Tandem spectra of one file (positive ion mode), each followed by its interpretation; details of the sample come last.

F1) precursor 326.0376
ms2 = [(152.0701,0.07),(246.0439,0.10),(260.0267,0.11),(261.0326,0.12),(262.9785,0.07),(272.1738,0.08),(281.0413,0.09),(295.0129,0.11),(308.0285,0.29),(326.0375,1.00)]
Tentative composition C11H12N5O3S2+. A better scan would help confirm this. It comes off at 2.1 min.

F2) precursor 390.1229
ms2 = [(105.0293,0.05),(134.0560,0.03),(150.0860,0.03),(180.0974,0.03),(210.0422,0.04,"C6H12NO5S+"),(214.0890,0.31,"C10H16NO2S+"),(216.0857,0.04,"C9H14NO5+"),(254.0340,0.04,"C7H12NO7S+"),(373.9753,0.03),(390.1231,1.00,"precursor")]
Tentative composition C16H24NO8S+. A better scan would help confirm this. (p = 0.83). It comes off at 2.0 min.
Structure candidates for C16H24NO8S [M]+, most likely first: COc1cc(C=CC(=O)OCC[N+](C)(C)C)cc(OC)c1OS(=O)(=O)O (in silico) 0.11; none of these 0.89

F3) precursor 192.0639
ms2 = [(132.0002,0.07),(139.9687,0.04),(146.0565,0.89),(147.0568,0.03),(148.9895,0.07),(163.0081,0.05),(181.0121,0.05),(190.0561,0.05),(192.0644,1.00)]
Ion formula C10H10NO3+; adduct and structure open. A better scan would help confirm this. It comes off at 2.0 min.

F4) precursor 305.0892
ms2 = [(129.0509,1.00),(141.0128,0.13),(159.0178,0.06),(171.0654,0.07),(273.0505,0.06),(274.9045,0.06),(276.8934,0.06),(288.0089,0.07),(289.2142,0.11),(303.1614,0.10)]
Tentative composition C12H17O9+. This ion alone may not settle the call. Much of the strong signal is not assigned to this ion. It comes off at 1.0 min.

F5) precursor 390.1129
ms2 = [(113.9977,1.00),(114.9977,0.09),(115.9925,0.05),(166.0453,0.17,"C3H8N3O5+"),(184.0408,0.29,"C8H10NO2S+"),(190.0454,0.10,"C5H8N3O5+"),(207.0334,0.06),(208.0404,0.71),(209.0446,0.15),(345.0913,0.05,"C17H17N2O4S+")]
Ion formula C18H20N3O5S+; adduct and structure open. Class: Lactams. (p = 1.00). It comes off at 2.2 min.

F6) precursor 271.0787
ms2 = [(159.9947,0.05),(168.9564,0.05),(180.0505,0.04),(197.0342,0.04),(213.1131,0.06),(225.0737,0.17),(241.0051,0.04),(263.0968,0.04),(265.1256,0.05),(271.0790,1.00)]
Ion formula C10H16NaO7+; adduct and structure open. A better scan would help confirm this. It comes off at 2.6 min.

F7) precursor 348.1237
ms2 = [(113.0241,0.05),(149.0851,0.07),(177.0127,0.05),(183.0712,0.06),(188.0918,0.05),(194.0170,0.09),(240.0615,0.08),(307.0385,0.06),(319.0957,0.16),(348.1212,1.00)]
Tentative composition C21H18NO4+. A better scan would help confirm this. It comes off at 2.5 min.

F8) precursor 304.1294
ms2 = [(84.0428,0.08,"C4H6NO+"),(114.0621,0.07),(129.0613,0.08),(130.0622,1.00),(145.0770,0.07,"C9H9N2+"),(147.0745,0.35,"C5H11N2O3+"),(158.0589,0.28,"C10H8NO+"),(158.0803,0.09,"C7H12NO3+"),(241.0961,0.10,"C14H13N2O2+"),(304.1322,0.26)]
[M+H]+ of C15H17N3O4; best candidate, uncertain: indol-3-ylacetylglutamine, NC(=O)CCC(NC(=O)Cc1c[nH]c2ccccc12)C(=O)O. Class: Carboxylic acids and derivatives. (p = 0.62). It comes off at 2.4 min.
Structure candidates for C15H17N3O4 [M+H]+, most likely first: indol-3-ylacetylglutamine, NC(=O)CCC(NC(=O)Cc1c[nH]c2ccccc12)C(=O)O 0.62; NC(=O)CCC(NC(=O)Cc1cc2ccccc2[nH]1)C(=O)O 0.05; none of these 0.33

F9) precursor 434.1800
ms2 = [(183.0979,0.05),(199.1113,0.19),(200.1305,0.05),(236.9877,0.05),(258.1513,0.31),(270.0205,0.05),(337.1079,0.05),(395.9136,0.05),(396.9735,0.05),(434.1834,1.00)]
No confident formula. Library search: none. It comes off at 2.4 min.

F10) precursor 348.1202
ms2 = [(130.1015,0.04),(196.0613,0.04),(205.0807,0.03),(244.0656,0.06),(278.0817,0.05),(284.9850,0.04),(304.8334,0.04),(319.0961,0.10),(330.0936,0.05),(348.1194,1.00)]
Tentative composition C21H18NO4+. A better scan would help confirm this. It comes off at 2.5 min.

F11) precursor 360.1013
ms2 = [(149.0655,0.12),(163.0756,0.10,"C10H11O2+"),(181.0737,0.06,"C12H9N2+"),(183.0985,0.05),(212.0374,0.20,"C9H10NO3S+"),(214.0323,0.04,"C12H8NOS+"),(247.9821,0.03),(327.1207,0.12),(358.0873,0.29),(360.1023,1.00,"precursor")]
Tentative composition C17H18N3O4S+. A better scan would help confirm this. (p = 0.85). It comes off at 2.6 min.

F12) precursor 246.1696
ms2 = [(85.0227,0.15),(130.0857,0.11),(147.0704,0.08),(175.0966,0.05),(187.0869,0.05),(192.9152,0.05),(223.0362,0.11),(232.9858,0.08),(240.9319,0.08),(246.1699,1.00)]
Tentative composition C12H24NO4+. A better scan would help confirm this. It comes off at 2.1 min.

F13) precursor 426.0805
ms2 = [(150.0838,0.10),(151.1021,0.13),(182.0593,0.12),(183.0735,0.08),(245.0460,0.09),(336.2123,0.08),(346.1228,1.00,"C17H20N3O3S+"),(347.1208,0.20,"C17H19N2O6+"),(365.1416,0.11),(426.0815,0.94,"precursor")]
Ion C17H20N3O6S2+, likely [M+H]+ of C17H19N3O6S2; structure open. A better scan would help confirm this. (p = 0.72). It comes off at 2.5 min.

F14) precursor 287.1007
ms2 = [(101.0678,0.01),(123.0474,0.04),(151.0439,0.02),(152.0296,0.03,"C5H7NNaO3+"),(169.0583,0.03),(200.9891,0.02),(241.1178,0.01),(242.0935,0.02),(270.0744,0.15,"C13H13NNaO4+"),(287.0997,1.00,"precursor")]
Likely Phenylacetylglutamine, NC(=O)CCC(NC(=O)Cc1ccccc1)C(=O)O (C13H16N2O4, [M+Na]+). Class: Carboxylic acids and derivatives. A better scan would help confirm this. (p = 0.89). It comes off at 2.2 min.
Structure candidates for C13H16N2O4 [M+Na]+, most likely first: Phenylacetylglutamine, NC(=O)CCC(NC(=O)Cc1ccccc1)C(=O)O 0.89; none of these 0.11

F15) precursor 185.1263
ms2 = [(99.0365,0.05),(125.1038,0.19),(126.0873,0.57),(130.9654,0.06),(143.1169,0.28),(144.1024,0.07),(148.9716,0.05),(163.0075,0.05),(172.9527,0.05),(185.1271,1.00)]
Ion formula C9H17N2O2+; adduct and structure open. A better scan would help confirm this. It comes off at 1.3 min.

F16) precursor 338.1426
ms2 = [(133.0632,0.07,"C9H9O+"),(144.0417,0.08),(193.0723,0.05),(199.1127,0.05),(258.1865,0.43,"C17H24NO+"),(259.1920,0.10),(290.0199,0.06),(313.1829,0.06),(322.2539,0.05),(338.1438,1.00,"precursor")]
Ion C17H24NO4S+, likely [M+H]+ of C17H23NO4S; structure open. A better scan would help confirm this. (p = 0.91). It comes off at 2.4 min.
Structure candidates for C17H23NO4S [M+H]+, most likely first: CN1CCC23CCCCC2C1Cc1ccc(OS(=O)(=O)O)cc13 (in silico) 0.13; none of these 0.87

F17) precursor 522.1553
ms2 = [(150.0870,0.05,"C4H12N3O3+"),(182.0645,0.05),(184.0684,0.03),(313.1439,0.03),(346.1231,0.48),(347.1256,0.12),(348.1040,0.10),(390.8647,0.03),(467.9996,0.03),(522.1555,1.00,"precursor")]
Ion C23H28N3O9S+, likely [M+H]+ of C23H27N3O9S; structure open. Class: Organooxygen compounds. A better scan would help confirm this. (p = 0.72). It comes off at 2.3 min.

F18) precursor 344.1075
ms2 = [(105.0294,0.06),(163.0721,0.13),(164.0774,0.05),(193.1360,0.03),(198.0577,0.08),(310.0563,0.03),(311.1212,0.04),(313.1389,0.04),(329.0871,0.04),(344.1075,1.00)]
Tentative composition C17H18N3O3S+. A better scan would help confirm this. It comes off at 2.6 min.

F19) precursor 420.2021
ms2 = [(199.1123,0.02,"C14H15O+"),(201.1253,0.05,"C14H17O+"),(227.1409,0.01,"C16H19O+"),(244.1687,0.12,"C16H22NO+"),(245.1774,0.01),(420.2027,1.00,"precursor")]
[M+H]+ of C22H29NO7; a weak lead is O=C(O)C1OC(Oc2ccc3c(c2)C24CCCCC2C(C3)NCC4)C(O)C(O)C1O or something close to it. Class: Morphinans. (p = 0.68). It comes off at 2.2 min.
Structure candidates for C22H29NO7 [M+H]+, most likely first: O=C(O)C1OC(Oc2ccc3c(c2)C24CCCCC2C(C3)NCC4)C(O)C(O)C1O 0.68; O=C(O)C1OC(Oc2ccc3c(c2)C24CCNC(CC2)CC4CC3)C(O)C(O)C1O 0.04; none of these 0.28

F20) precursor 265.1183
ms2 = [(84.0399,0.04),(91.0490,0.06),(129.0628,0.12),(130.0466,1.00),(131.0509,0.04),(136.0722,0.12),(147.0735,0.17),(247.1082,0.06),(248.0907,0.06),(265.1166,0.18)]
C13H16N2O4, seen as [M+H]+; assigned to Phenylacetylglutamine, NC(=O)CCC(NC(=O)Cc1ccccc1)C(=O)O. Much of the strong signal is not assigned to this ion. It comes off at 2.2 min.

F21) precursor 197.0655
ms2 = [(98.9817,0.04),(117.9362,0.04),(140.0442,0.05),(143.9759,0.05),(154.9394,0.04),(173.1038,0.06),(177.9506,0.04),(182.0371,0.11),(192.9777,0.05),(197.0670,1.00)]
Ion formula C7H9N4O3+; adduct and structure open. A better scan would help confirm this. It comes off at 1.4 min.

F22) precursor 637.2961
ms2 = [(199.1120,0.01,"C14H15O+"),(201.1212,0.02,"C9H17N2O3+"),(258.1845,0.28,"C17H24NO+"),(259.1931,0.02),(414.9895,0.01),(429.1429,0.01),(434.2193,0.06),(435.2217,0.02),(552.0674,0.01),(637.2984,1.00,"precursor")]
Ion C31H45N2O12+, likely [M+H]+ of C31H44N2O12; structure open. Class: Morphinans. A better scan would help confirm this. (p = 0.92). It comes off at 2.2 min.

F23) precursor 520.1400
ms2 = [(191.8806,0.09),(344.1092,0.60),(347.1003,0.08,"C20H15N2O4+"),(414.9271,0.10),(423.9652,0.08),(474.0334,0.08),(477.3785,0.08),(487.5552,0.09),(516.4053,0.09),(520.1358,1.00,"precursor")]
Tentative composition C23H26N3O9S+. This ion alone may not settle the call. (p = 0.85). It comes off at 2.5 min.

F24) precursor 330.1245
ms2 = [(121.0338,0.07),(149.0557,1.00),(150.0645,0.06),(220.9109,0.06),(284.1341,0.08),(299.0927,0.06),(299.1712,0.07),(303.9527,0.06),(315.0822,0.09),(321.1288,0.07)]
Formula candidates: C15H19F3N3S+ 0.54. The first would be C15H18F3N3S as [M+H]+. If C15H19F3N3S+: fragments: 284.1341 C14H17F3N3+, 149.0557 C7H8F3+. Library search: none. It comes off at 2.4 min.

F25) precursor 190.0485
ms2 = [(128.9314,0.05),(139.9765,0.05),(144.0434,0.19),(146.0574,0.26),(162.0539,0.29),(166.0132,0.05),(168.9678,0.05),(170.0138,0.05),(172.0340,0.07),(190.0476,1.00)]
Ion C10H8NO3+, likely [M+H]+ of C10H7NO3; structure open. It comes off at 2.0 min.

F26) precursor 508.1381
ms2 = [(151.0975,0.67,"C6H15O4+"),(165.0110,0.11,"C7H5N2OS+"),(168.1035,0.36),(180.0438,0.10),(181.0545,0.11),(198.0587,1.00),(200.0545,0.17,"C8H10NO5+"),(311.0909,0.12),(358.0513,0.11),(508.1410,0.19,"precursor")]
Tentative composition C22H26N3O9S+. (p = 0.54). It comes off at 2.1 min.
Structure candidates for C22H25N3O9S [M+H]+, most likely first: COc1c(C)cnc(CS(=O)c2nc3ccc(OC4OC(C(=O)O)C(O)C(O)C4O)cc3[nH]2)c1C (in silico) 0.14; none of these 0.86

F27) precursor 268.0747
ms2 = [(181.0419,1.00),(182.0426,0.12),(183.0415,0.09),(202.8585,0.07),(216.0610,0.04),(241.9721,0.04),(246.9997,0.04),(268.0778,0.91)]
Formula candidates: C11H14N3O3S+ 0.49. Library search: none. It comes off at 1.5 min.

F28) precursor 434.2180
ms2 = [(199.1104,0.02,"C14H15O+"),(201.1277,0.01,"C14H17O+"),(258.1844,0.19,"C17H24NO+"),(259.1878,0.04),(434.2174,1.00,"precursor")]
[M+H]+ of C23H31NO7; a weak lead is dextrorphan O-glucuronide, CN1CCC23CCCCC2C1Cc1ccc(OC2OC(C(=O)O)C(O)C(O)C2O)cc13 or something close to it. Class: Morphinans. (p = 0.68). It comes off at 2.2 min.
Structure candidates for C23H31NO7 [M+H]+, most likely first: dextrorphan O-glucuronide, CN1CCC23CCCCC2C1Cc1ccc(OC2OC(C(=O)O)C(O)C(O)C2O)cc13 0.68; C[N+]1(C2OC(C(=O)[O-])C(O)C(O)C2O)CCC23CCCCC2C1Cc1ccc(O)cc13 (in silico) 0.03; none of these 0.29

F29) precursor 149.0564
ms2 = [(105.0308,0.15,"C5H6NaO+"),(130.0181,0.04),(149.0560,1.00,"precursor")]
Tentative composition C7H10NaO2+. A better scan would help confirm this. (p = 0.70). It comes off at 2.5 min.

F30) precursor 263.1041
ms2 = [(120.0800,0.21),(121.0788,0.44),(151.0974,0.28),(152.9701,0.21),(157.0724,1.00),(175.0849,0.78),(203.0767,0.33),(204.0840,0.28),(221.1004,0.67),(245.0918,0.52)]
Mass differences fit H2O to 245.0918. No confident formula. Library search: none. It comes off at 2.3 min.

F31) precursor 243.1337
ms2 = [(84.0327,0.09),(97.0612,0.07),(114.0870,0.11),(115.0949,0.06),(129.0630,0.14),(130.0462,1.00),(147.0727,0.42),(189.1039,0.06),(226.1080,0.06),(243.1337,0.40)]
Ion formula C11H19N2O4+; adduct and structure open. Much of the strong signal is not assigned to this ion. It comes off at 2.3 min.

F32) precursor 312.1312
ms2 = [(105.0267,0.04),(116.9979,0.04),(149.0577,0.22),(180.0880,1.00,"C7H10N5O+"),(181.0900,0.11),(227.8815,0.03),(249.0247,0.04),(293.1586,0.03),(310.1270,0.03)]
Ion C12H18N5O5+, likely [M+H]+ of C12H17N5O5; structure open. Class: Purine nucleosides. A better scan would help confirm this. (p = 0.82). It comes off at 1.2 min.
Structure candidates for C12H17N5O5 [M+H]+, most likely first: N2,N2-Dimethylguanosine, CN(C)c1nc2c(ncn2C2OC(CO)C(O)C2O)c(=O)[nH]1 0.27; none of these 0.73

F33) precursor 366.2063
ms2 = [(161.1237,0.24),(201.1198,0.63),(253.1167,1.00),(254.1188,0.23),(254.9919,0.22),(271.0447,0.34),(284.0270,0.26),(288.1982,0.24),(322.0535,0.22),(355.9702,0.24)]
Tentative composition C18H28N3O5+. A better scan would help confirm this. It comes off at 2.4 min.

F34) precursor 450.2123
ms2 = [(113.9948,0.01),(215.1089,0.02),(274.1793,0.20,"C17H24NO2+"),(275.1849,0.03),(300.1685,0.03),(305.0057,0.02),(396.4766,0.02),(405.0561,0.02),(413.1263,0.02),(450.2129,1.00,"precursor")]
Ion C23H32NO8+, likely [M+H]+ of C23H31NO8; structure open. A better scan would help confirm this. (p = 0.77). It comes off at 2.2 min.
Structure candidates for C23H31NO8 [M+H]+, most likely first: C[N+]1([O-])CCC23CCCCC2C1Cc1ccc(OC2OC(C(=O)O)C(O)C(O)C2O)cc13 (in silico) 0.08; CN1CCC23CCCCC2C1C(O)c1ccc(OC2OC(C(=O)O)C(O)C(O)C2O)cc13 0.08; none of these 0.84

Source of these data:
Source: Homo sapiens
Mass spectrometer: maXis
Sample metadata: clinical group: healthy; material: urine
Data set: DrugMetabolism
Tags: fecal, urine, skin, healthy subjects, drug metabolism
